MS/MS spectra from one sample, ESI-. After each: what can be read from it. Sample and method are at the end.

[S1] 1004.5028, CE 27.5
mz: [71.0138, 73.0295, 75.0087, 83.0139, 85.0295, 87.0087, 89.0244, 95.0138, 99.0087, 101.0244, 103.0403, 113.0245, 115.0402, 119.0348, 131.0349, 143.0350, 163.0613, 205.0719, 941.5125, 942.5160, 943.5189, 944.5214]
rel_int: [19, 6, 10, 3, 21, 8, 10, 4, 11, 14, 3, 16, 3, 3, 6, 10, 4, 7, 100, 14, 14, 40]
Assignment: Low-mass fragments fit 113.0245 C5H5O3-, 85.0295 C4H5O2-, 71.0138 C3H3O2-. Formula: undetermined. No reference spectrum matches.

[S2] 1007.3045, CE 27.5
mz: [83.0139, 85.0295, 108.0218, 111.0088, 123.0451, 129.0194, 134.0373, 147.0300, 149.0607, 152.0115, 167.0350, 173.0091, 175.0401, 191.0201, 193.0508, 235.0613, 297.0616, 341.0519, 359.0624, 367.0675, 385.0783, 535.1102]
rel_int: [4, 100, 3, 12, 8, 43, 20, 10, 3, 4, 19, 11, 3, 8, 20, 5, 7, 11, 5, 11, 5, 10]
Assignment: Low-mass fragments fit 129.0194 C5H5O4-, 111.0088 C5H3O3-, 85.0295 C4H5O2-. Formula: undetermined. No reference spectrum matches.

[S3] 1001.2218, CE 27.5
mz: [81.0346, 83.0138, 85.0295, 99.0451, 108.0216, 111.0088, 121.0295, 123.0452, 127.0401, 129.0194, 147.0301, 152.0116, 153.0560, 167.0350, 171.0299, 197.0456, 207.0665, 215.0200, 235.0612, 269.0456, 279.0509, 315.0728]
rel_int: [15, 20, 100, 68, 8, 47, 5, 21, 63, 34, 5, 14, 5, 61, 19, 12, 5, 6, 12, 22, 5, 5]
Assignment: Low-mass fragments fit 127.0401 C6H7O3-, 99.0451 C5H7O2-, 85.0295 C4H5O2-. Formula: undetermined. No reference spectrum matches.

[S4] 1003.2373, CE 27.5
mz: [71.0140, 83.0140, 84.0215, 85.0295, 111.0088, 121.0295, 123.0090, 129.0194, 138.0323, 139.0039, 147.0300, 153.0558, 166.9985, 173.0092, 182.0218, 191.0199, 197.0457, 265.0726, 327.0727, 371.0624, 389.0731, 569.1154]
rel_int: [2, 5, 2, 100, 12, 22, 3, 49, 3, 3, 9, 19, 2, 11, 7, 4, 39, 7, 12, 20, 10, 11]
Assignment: Low-mass fragments fit 153.0558 C8H9O3-, 129.0194 C5H5O4-, 85.0295 C4H5O2-. Formula: undetermined. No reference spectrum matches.

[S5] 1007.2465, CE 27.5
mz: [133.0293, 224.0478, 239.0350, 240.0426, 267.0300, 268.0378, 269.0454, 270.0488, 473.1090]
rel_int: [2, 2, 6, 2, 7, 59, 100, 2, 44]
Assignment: Assigned ions: 473.1090 C23H21O11-, 269.0454 C15H9O5-. Ion formula probably C48H47O24-.

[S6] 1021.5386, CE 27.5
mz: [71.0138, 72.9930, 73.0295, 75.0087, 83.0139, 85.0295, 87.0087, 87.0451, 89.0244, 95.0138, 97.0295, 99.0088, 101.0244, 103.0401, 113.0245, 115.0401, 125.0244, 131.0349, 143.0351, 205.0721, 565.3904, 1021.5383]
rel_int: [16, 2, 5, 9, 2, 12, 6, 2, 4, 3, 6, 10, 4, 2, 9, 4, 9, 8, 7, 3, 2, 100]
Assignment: Peaks explained: 125.0244 C6H5O3-, 113.0245 C5H5O3-, 99.0088 C4H3O3-, 85.0295 C4H5O2-, 75.0087 C2H3O3-, 71.0138 C3H3O2-. Ion formula probably C53H81O19-.

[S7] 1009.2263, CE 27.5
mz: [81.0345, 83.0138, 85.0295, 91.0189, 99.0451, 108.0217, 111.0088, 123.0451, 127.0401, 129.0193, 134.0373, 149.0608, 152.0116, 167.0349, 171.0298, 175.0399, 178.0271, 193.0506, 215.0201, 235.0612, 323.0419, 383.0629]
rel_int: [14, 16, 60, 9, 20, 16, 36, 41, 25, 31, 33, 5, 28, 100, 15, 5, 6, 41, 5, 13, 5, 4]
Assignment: Low-mass fragments fit 123.0451 C7H7O2-, 111.0088 C5H3O3-, 85.0295 C4H5O2-. Formula: undetermined. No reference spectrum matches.

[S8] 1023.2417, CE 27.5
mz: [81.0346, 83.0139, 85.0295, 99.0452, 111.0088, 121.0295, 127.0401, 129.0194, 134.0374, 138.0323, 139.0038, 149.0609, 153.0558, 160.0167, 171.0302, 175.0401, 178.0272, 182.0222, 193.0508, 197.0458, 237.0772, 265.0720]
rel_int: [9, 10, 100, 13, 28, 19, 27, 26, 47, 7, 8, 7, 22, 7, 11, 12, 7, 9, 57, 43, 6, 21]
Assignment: Ion formula probably C48H47O25-.

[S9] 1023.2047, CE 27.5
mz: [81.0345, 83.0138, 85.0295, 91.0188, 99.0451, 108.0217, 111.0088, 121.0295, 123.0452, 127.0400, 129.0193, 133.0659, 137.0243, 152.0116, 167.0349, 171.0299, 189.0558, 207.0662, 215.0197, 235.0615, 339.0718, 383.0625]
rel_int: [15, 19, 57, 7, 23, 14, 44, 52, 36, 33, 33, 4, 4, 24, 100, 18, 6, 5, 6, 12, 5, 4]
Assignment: Low-mass fragments fit 123.0452 C7H7O2-, 111.0088 C5H3O3-, 85.0295 C4H5O2-. Formula: undetermined. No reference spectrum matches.

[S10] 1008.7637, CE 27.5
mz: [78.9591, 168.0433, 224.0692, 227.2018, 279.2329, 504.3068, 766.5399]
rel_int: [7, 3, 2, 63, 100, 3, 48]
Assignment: Main product ions: 279.2329 C18H31O2-, 227.2018 C14H27O2-. Tentatively the lipid PS 52:3 (C58H108NO10P, [M-H]-).

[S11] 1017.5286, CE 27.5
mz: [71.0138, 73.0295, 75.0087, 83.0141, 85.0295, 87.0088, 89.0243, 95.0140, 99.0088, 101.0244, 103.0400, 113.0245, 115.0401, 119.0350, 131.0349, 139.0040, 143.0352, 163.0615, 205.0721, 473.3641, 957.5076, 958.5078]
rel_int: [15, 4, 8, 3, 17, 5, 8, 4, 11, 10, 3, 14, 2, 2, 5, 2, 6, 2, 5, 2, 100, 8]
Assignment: Precursor loses C2H4O2 to 957.5076. Low-mass fragments fit 113.0245 C5H5O3-, 85.0295 C4H5O2-, 71.0138 C3H3O2-. Formula: undetermined. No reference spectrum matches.

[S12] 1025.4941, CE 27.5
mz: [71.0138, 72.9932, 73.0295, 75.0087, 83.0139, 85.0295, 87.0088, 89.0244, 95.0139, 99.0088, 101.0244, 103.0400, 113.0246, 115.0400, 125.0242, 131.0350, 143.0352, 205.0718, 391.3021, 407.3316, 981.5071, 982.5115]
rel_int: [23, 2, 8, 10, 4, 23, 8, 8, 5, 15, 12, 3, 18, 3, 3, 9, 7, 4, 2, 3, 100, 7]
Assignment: Low-mass fragments fit 113.0246 C5H5O3-, 85.0295 C4H5O2-, 71.0138 C3H3O2-. Formula: undetermined. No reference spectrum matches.

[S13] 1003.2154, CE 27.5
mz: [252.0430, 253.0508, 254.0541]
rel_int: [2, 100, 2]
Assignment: Ion formula probably C48H43O24-.

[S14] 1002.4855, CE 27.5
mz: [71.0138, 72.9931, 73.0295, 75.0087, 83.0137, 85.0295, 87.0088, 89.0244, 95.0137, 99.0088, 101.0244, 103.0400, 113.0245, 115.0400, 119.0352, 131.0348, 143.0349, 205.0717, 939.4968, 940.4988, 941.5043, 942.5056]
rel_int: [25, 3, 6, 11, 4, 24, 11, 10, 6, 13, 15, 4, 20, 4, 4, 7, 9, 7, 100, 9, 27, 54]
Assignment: Fragments: 85.0295 C4H5O2-, 71.0138 C3H3O2-. Ion formula probably C48H76NO21-.

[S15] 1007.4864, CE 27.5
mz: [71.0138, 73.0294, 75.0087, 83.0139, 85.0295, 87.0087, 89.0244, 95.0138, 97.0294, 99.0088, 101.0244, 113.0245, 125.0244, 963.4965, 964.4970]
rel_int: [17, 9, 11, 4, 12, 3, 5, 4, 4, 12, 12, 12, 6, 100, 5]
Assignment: Precursor loses CO2 to 963.4965. Low-mass fragments fit 113.0245 C5H5O3-, 99.0088 C4H3O3-, 71.0138 C3H3O2-. Formula: undetermined. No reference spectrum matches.

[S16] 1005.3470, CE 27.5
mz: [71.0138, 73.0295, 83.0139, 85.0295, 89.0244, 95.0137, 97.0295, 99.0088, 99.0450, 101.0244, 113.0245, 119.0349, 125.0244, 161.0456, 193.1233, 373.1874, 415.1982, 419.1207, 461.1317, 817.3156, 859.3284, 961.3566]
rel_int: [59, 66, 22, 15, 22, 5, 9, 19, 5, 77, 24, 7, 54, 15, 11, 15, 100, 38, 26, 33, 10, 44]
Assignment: Precursor loses CO2 to 961.3566. Low-mass fragments fit 101.0244 C4H5O3-, 73.0295 C3H5O2-, 71.0138 C3H3O2-. Formula: undetermined. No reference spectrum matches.

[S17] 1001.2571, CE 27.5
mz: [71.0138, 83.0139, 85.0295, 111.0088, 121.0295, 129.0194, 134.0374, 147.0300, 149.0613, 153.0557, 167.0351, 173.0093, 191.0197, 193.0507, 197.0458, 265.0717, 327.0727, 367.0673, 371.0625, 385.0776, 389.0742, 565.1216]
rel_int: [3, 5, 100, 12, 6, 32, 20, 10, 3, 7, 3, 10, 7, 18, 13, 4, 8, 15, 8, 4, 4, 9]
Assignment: Peaks explained: 367.0673 C16H15O10-, 193.0507 C10H9O4-, 129.0194 C5H5O4-, 85.0295 C4H5O2-. Ion formula probably C46H49O25-.

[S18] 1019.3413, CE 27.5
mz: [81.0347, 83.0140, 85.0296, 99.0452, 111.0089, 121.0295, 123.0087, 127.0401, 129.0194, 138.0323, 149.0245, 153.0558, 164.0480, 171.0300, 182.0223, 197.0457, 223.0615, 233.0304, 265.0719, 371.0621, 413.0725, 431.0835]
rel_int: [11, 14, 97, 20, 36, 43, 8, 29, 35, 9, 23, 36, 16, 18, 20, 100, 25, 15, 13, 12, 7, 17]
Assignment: Main product ions: 197.0457 C9H9O5-, 153.0558 C8H9O3-, 129.0194 C5H5O4-, 121.0295 C7H5O2-, 111.0089 C5H3O3-, 85.0296 C4H5O2-. Ion formula probably C48H59O24-.

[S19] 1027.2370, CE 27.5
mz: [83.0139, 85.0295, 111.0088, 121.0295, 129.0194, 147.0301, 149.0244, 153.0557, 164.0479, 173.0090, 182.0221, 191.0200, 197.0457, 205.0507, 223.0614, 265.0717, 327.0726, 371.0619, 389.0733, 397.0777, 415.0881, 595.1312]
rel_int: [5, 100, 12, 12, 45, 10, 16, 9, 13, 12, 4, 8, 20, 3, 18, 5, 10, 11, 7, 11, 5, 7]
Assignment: Low-mass fragments fit 173.0090 C6H5O6-, 129.0194 C5H5O4-, 85.0295 C4H5O2-. Formula: undetermined. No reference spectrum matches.

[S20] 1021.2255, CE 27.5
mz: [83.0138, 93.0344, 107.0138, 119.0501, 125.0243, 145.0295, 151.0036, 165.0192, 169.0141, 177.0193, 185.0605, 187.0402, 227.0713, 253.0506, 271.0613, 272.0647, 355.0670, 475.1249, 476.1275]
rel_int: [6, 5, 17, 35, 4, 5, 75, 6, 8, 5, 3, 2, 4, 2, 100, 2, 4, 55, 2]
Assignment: Ion formula probably C48H45O25-.

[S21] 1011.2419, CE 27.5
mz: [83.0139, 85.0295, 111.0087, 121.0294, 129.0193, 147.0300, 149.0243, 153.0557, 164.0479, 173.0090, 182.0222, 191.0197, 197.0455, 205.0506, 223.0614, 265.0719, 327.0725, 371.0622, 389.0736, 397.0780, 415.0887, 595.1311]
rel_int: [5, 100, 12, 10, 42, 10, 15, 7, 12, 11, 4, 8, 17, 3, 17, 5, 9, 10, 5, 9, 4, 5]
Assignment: Low-mass fragments fit 129.0193 C5H5O4-, 111.0087 C5H3O3-, 85.0295 C4H5O2-. Formula: undetermined. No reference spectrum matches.

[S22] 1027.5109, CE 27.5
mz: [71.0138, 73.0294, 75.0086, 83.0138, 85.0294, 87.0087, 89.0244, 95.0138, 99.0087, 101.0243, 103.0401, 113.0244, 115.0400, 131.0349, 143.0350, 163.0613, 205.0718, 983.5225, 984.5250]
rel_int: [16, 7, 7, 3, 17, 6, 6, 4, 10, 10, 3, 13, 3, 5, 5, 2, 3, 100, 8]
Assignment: Precursor loses CO2 to 983.5225. Fragments: 983.5225 C50H79O19-, 113.0244 C5H5O3-, 101.0243 C4H5O3-, 99.0087 C4H3O3-, 85.0294 C4H5O2-, 71.0138 C3H3O2-. [M-H]- of C51H80O21; probably Pisumsaponin I, CC1OC(OC2C(OC3C(OC4CCC5(C)C(CCC6(C)C5CC=C5C7CC(C)(C)CC(OC(=O)CC(=O)O)C7(C)CCC56C)C4(C)CO)OC(C(=O)O)C(O)C3O)OC(CO)C(O)C2O)C(O)C(O)C1O or a near isomer.

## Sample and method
Study organism: Glycine max
Instrument: Q Exactive
Title: Reference metabolome of Glycine max, several tissues, redundant spectra removed
